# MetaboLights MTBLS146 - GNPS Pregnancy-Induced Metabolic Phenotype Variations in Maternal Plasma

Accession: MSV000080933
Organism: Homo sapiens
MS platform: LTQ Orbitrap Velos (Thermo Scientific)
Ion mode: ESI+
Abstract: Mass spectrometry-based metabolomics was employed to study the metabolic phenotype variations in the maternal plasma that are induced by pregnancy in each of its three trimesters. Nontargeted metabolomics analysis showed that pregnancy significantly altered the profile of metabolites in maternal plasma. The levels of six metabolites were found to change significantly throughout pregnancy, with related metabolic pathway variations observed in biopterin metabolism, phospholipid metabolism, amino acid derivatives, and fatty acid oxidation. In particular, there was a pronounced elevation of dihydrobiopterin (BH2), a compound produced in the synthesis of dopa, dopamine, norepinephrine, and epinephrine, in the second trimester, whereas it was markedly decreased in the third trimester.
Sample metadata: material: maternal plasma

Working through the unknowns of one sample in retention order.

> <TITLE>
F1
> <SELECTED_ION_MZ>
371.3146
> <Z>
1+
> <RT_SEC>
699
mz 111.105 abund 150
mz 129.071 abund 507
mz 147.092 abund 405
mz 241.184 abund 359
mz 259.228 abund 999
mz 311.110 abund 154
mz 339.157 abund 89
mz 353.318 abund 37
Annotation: Ion formula probably C22H43O4+. This scan alone may not settle the call.
Peak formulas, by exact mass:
  129.071 C10H9+
  259.228 C15H31O3+

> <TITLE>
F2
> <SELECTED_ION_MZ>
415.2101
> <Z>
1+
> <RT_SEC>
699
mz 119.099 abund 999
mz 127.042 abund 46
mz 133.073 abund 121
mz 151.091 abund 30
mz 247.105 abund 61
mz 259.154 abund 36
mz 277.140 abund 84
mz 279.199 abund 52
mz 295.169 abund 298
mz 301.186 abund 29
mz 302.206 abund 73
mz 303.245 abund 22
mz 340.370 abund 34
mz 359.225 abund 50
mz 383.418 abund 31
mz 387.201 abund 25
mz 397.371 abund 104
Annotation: Ion formula probably C24H31O6+. This scan alone may not settle the call. Some main peaks are unassigned, so the spectrum may be mixed.

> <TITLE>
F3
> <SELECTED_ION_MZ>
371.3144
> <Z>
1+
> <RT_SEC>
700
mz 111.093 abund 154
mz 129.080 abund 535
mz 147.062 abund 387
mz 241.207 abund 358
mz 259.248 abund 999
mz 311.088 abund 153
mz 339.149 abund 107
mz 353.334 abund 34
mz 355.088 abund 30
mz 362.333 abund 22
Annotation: Ion formula probably C22H43O4+. This scan alone may not settle the call. Some main peaks are unassigned, so the spectrum may be mixed.
